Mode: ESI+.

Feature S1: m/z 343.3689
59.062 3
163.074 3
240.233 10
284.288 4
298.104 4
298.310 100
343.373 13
Ranked ion formulas (unconfirmed): C21H47N2O+ (score 0.13, explains 44%). Elutes at 227 s.

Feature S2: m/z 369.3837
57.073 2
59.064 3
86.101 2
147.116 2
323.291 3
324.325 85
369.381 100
[M+H]+ of C23H48N2O; probably Stearamidopropyl dimethylamine, CCCCCCCCCCCCCCCCCC(=O)NCCCN(C)C or a near isomer. Class: Fatty Acyls. Elutes at 250 s.
Peaks:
  324.325 C21H42NO+ loss of C2H7N
  369.381 C23H49N2O+ (precursor)
Possible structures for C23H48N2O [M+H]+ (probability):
  0.81 Stearamidopropyl dimethylamine, CCCCCCCCCCCCCCCCCC(=O)NCCCN(C)C
  0.19 none of these

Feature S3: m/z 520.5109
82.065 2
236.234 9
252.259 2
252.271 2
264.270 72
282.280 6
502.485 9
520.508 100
Likely the lipid Cer 34:1;O2 (C34H67NO3, [M+H-H2O]+). Elutes at 415 s.
Peaks:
  264.270 C18H34N+
  282.280 C18H36NO+
  520.508 C34H66NO2+ (precursor)

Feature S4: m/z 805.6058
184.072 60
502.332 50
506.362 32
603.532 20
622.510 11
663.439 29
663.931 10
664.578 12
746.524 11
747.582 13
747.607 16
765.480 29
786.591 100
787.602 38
Tentative composition C43H86N2O9P+. Elutes at 426 s.
Peaks:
  184.072 C5H15NO4P+
  502.332 C26H49NO6P+
  506.362 C26H53NO6P+
  663.439 C33H64N2O9P+ loss of C10H22
  787.602 C43H84N2O8P+ loss of H2O

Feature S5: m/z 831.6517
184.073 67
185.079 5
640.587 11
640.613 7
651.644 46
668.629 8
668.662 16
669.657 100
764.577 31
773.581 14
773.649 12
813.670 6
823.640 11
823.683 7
Tentatively the lipid PC 38:2 (C46H88NO8P, [M+NH4]+). Elutes at 490 s.
Peaks:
  184.073 C5H15NO4P+
  640.587 C39H78NO5+ loss of C7H14NO3P
  651.644 C41H83N2O3+ loss of C5H9O5P
  773.581 C42H82N2O8P+ loss of C4H10

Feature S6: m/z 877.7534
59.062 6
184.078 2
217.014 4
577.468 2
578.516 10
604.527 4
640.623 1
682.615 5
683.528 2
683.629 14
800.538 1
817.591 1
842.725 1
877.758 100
Tentative composition C53H101N2O7+. This ion alone may not settle the call. Elutes at 557 s.
Peaks:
  578.516 C36H68NO4+
  640.623 C40H82NO4+
  842.725 C53H96NO6+ loss of H2O + NH3
  877.758 C53H101N2O7+ (precursor)

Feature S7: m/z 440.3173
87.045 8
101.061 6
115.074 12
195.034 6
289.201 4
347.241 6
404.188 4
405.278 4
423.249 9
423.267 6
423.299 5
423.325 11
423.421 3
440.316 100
Fragments with one fitting formula: 101.061 C5H9O2+, 87.045 C4H7O2+. Elutes at 852 s.

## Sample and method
Sample origin: Homo sapiens
Study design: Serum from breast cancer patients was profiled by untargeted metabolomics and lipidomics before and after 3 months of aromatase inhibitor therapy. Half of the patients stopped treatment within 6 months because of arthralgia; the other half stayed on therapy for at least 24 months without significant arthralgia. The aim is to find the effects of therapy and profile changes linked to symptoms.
Sample: clinical group: no significant arthralgia, stayed on therapy; time: 3 months; method: positive mode; treatment: aromatase inhibitor therapy; material: serum
Dataset: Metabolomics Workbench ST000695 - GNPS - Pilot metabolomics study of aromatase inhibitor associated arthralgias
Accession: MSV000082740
